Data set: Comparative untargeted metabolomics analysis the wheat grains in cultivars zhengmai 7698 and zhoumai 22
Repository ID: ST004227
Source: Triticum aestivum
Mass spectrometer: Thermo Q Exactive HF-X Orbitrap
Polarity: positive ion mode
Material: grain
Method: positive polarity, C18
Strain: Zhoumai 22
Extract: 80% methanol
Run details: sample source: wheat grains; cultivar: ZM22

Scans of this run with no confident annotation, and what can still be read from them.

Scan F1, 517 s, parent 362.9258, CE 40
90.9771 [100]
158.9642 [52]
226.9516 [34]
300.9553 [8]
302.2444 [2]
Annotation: Reads as inorganic or metal-containing ion.

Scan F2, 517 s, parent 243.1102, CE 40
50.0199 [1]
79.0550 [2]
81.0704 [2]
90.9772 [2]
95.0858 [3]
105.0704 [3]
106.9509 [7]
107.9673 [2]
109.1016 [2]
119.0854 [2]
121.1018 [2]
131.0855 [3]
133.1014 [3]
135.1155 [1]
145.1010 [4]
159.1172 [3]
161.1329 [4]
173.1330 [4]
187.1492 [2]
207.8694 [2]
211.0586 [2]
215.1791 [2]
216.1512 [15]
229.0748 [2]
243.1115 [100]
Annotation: Fragments with one fitting formula: 145.1010 C11H13+, 133.1014 C10H13+, 131.0855 C10H11+, 121.1018 C9H13+, 119.0854 C9H11+, 109.1016 C8H13+, 105.0704 C8H9+, 95.0858 C7H11+, 81.0704 C6H9+, 79.0550 C6H7+. Formula: undetermined. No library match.

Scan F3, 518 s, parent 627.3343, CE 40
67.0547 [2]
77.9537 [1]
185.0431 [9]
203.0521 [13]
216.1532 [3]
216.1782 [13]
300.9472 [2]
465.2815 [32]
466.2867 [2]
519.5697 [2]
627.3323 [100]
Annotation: Losses from the precursor: C6H10O5 to 465.2815. Fragments with one fitting formula: 67.0547 C5H7+. Formula: undetermined. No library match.

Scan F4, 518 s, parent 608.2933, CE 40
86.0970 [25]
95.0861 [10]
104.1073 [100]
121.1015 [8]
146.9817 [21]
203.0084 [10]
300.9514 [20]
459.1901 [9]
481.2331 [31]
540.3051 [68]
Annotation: Fragments with one fitting formula: 121.1015 C9H13+, 104.1073 C5H14NO+, 95.0861 C7H11+, 86.0970 C5H12N+. Formula: undetermined. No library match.

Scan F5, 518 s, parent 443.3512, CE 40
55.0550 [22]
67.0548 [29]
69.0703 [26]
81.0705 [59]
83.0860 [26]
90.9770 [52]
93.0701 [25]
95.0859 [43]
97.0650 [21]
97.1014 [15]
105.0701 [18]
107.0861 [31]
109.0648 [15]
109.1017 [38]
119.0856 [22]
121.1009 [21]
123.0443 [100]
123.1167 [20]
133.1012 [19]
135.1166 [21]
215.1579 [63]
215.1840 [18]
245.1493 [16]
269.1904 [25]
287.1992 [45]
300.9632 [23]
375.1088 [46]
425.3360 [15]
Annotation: Likely formula C29H46O3 ([M+H]+, ion C29H47O3+). Class: Steroids and steroid derivatives.
Fragment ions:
- 55.0550: C4H7+
- 67.0548: C5H7+
- 69.0703: C5H9+
- 81.0705: C6H9+
- 83.0860: C6H11+
- 93.0701: C7H9+
- 95.0859: C7H11+
- 97.0650: C6H9O+
- 97.1014: C7H13+
- 105.0701: C8H9+
- 107.0861: C8H11+
- 109.0648: C7H9O+
- 109.1017: C8H13+
- 119.0856: C9H11+
- 121.1009: C9H13+
- 123.0443: C7H7O2+
- 123.1167: C9H15+
- 133.1012: C10H13+
- 135.1166: C10H15+
- 269.1904: C19H25O+

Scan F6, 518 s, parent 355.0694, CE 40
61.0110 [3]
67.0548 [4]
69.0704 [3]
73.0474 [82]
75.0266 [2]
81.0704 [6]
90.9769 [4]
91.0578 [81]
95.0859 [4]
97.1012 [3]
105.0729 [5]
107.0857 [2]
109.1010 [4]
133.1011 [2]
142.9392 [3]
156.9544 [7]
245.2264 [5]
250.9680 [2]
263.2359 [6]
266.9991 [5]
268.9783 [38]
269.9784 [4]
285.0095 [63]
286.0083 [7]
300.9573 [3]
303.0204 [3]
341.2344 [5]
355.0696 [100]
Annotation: Reads as siloxane background ion.

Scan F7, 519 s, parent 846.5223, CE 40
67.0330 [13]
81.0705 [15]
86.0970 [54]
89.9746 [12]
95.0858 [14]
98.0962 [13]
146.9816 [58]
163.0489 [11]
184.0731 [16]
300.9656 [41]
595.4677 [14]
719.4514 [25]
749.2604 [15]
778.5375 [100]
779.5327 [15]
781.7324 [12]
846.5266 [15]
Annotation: Fragments with one fitting formula: 98.0962 C6H12N+, 95.0858 C7H11+, 86.0970 C5H12N+, 81.0705 C6H9+. Formula: undetermined. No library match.

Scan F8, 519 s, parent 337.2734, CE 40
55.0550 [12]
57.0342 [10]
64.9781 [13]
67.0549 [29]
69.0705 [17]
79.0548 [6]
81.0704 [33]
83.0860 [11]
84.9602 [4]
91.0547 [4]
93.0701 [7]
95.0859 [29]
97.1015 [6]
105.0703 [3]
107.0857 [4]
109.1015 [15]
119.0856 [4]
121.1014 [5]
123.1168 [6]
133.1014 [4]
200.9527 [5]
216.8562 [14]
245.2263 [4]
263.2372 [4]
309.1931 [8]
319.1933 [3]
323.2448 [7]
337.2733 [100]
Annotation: A weak lead: MG 18:2, C21H38O4, [M+H-H2O]+.
Fragment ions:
- 55.0550: C4H7+
- 57.0342: C3H5O+
- 67.0549: C5H7+
- 69.0705: C5H9+
- 79.0548: C6H7+
- 81.0704: C6H9+
- 83.0860: C6H11+
- 91.0547: C7H7+
- 93.0701: C7H9+
- 95.0859: C7H11+
- 97.1015: C7H13+
- 105.0703: C8H9+
- 107.0857: C8H11+
- 109.1015: C8H13+
- 119.0856: C9H11+
- 121.1014: C9H13+
- 123.1168: C9H15+
- 133.1014: C10H13+
- 245.2263: C18H29+
- 263.2372: C18H31O+
- 337.2733: C21H37O3+ precursor

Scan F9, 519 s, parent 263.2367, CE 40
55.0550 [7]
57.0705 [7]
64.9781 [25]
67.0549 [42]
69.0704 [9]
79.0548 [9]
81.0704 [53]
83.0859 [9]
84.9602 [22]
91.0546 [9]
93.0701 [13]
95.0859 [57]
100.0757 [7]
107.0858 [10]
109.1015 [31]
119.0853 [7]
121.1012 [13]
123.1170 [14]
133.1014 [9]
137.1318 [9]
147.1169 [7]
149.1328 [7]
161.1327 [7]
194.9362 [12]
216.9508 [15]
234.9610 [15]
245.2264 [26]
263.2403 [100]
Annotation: Losses from the precursor: H2O to 245.2264. Fragments with one fitting formula: 161.1327 C12H17+, 149.1328 C11H17+, 147.1169 C11H15+, 133.1014 C10H13+, 123.1170 C9H15+, 121.1012 C9H13+, 119.0853 C9H11+, 109.1015 C8H13+, 107.0858 C8H11+, 95.0859 C7H11+, 93.0701 C7H9+, 91.0546 C7H7+, 83.0859 C6H11+, 81.0704 C6H9+, 79.0548 C6H7+, 69.0704 C5H9+, 67.0549 C5H7+, 57.0705 C4H9+, 55.0550 C4H7+. Formula: undetermined. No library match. The spectrum may be mixed.

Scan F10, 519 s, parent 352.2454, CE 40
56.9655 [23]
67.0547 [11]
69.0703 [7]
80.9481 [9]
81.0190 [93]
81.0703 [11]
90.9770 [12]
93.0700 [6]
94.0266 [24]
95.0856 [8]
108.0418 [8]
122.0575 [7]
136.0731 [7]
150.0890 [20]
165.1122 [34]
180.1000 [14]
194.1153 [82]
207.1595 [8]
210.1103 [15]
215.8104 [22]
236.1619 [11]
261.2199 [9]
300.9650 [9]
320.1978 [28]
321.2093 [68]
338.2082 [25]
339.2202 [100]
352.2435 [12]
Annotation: Tentative composition C18H35NNaO4+. Another ion of the same compound would help confirm this.
Fragment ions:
- 67.0547: C5H7+
- 69.0703: C5H9+
- 81.0190: CH5O4+
- 81.0703: C6H9+
- 93.0700: C7H9+
- 94.0266: C3H5NNaO+
- 95.0856: C7H11+
- 108.0418: C4H7NNaO+
- 122.0575: C5H9NNaO+
- 136.0731: C6H11NNaO+
- 150.0890: C7H13NNaO+
- 165.1122: C7H17O4+
- 180.1000: C8H15NNaO2+
- 194.1153: C9H17NNaO2+
- 207.1595: C10H23O4+
- 210.1103: C9H17NNaO3+
- 236.1619: C12H23NNaO2+
- 261.2199: C16H30NaO+
- 352.2435: C18H35NNaO4+ precursor

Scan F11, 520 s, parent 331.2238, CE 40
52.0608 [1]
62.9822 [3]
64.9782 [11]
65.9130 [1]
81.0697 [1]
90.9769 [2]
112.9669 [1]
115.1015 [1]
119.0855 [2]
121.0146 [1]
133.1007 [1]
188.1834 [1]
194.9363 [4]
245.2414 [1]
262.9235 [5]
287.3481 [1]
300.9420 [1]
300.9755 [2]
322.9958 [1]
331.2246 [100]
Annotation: Tentative composition C19H32NaO3+. Another ion of the same compound would help confirm this.

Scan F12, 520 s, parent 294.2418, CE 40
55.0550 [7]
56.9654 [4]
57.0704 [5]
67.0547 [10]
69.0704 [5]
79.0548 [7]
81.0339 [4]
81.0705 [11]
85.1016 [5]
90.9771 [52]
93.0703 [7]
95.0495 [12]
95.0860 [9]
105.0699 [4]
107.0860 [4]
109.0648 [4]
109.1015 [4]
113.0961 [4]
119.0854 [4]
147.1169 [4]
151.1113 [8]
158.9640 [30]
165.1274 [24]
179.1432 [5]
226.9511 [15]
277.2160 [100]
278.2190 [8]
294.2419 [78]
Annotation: Tentative composition C18H32NO2+.
Fragment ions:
- 55.0550: C4H7+
- 57.0704: C4H9+
- 67.0547: C5H7+
- 69.0704: C5H9+
- 79.0548: C6H7+
- 81.0339: C5H5O+
- 81.0705: C6H9+
- 85.1016: C6H13+
- 93.0703: C7H9+
- 95.0495: C6H7O+
- 95.0860: C7H11+
- 107.0860: C8H11+
- 109.0648: C7H9O+
- 109.1015: C8H13+
- 113.0961: C7H13O+
- 151.1113: C10H15O+
- 165.1274: C11H17O+
- 179.1432: C12H19O+
- 277.2160: C18H29O2+
- 294.2419: C18H32NO2+ precursor

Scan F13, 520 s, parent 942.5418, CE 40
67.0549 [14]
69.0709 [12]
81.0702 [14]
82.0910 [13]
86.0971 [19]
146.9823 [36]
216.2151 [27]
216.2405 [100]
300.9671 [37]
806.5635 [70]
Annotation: Fragments with one fitting formula: 86.0971 C5H12N+, 81.0702 C6H9+, 67.0549 C5H7+. Formula: undetermined. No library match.

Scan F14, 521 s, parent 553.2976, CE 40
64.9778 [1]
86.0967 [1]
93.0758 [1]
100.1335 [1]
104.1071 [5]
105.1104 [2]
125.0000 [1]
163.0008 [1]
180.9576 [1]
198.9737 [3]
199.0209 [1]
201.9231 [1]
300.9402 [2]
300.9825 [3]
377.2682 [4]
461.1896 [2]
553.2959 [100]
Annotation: Losses from the precursor: C6H8O6 to 377.2682. Fragments with one fitting formula: 104.1071 C5H14NO+, 86.0967 C5H12N+. Formula: undetermined. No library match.

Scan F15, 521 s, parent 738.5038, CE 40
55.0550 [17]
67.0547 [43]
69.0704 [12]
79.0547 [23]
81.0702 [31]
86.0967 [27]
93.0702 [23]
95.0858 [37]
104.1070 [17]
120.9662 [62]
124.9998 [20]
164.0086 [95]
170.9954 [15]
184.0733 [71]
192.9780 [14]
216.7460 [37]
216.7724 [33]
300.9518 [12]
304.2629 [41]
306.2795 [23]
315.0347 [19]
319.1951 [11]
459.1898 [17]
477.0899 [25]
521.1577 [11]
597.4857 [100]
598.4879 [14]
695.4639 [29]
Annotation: Tentative composition C39H74NNaO8P+. Class: Glycerophospholipids.
Fragment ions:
- 55.0550: C4H7+
- 67.0547: C5H7+
- 69.0704: C5H9+
- 79.0547: C6H7+
- 81.0702: C6H9+
- 86.0967: C5H12N+
- 93.0702: C7H9+
- 95.0858: C7H11+
- 104.1070: C5H14NO+
- 164.0086: C2H8NNaO4P+
- 192.9780: C4H4NO6P+•
- 306.2795: C20H36NO+
- 319.1951: C22H25NO+•
- 597.4857: C37H66NaO4+
- 695.4639: C37H69NaO8P+

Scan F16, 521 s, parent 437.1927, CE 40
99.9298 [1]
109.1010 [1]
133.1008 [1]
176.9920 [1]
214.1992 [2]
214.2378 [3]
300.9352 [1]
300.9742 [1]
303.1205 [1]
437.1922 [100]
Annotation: Tentative composition C24H30NaO6+. This scan alone may not settle the call.

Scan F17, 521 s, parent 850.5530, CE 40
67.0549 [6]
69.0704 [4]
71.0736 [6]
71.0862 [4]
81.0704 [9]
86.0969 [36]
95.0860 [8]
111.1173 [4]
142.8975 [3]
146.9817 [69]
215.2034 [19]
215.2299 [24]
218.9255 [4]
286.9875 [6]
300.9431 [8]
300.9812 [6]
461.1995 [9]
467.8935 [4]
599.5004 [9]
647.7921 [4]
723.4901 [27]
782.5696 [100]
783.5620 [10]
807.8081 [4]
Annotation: Fragments with one fitting formula: 95.0860 C7H11+, 86.0969 C5H12N+, 81.0704 C6H9+, 67.0549 C5H7+. Formula: undetermined. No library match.

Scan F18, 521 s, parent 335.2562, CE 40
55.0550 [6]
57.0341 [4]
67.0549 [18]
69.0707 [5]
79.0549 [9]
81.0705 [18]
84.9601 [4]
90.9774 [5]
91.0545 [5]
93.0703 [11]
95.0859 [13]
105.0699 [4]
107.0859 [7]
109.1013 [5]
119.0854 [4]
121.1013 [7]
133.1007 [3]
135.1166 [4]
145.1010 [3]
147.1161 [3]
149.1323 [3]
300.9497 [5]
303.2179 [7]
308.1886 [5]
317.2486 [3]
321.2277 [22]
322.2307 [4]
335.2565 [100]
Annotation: Fragments with one fitting formula: 149.1323 C11H17+, 145.1010 C11H13+, 135.1166 C10H15+, 121.1013 C9H13+, 119.0854 C9H11+, 109.1013 C8H13+, 107.0859 C8H11+, 105.0699 C8H9+, 95.0859 C7H11+, 93.0703 C7H9+, 91.0545 C7H7+, 81.0705 C6H9+, 79.0549 C6H7+, 69.0707 C5H9+, 67.0549 C5H7+, 57.0341 C3H5O+, 55.0550 C4H7+. Formula: undetermined. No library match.

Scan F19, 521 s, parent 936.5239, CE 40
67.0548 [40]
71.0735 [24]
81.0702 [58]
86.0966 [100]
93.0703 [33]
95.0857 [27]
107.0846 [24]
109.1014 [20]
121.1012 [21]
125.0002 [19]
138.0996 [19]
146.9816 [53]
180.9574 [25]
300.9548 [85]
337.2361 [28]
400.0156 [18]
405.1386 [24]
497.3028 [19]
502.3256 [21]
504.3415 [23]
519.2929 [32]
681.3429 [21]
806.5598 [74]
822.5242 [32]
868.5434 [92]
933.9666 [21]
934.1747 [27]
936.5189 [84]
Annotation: Fragments with one fitting formula: 121.1012 C9H13+, 109.1014 C8H13+, 95.0857 C7H11+, 93.0703 C7H9+, 86.0966 C5H12N+, 81.0702 C6H9+, 67.0548 C5H7+. Formula: undetermined. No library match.
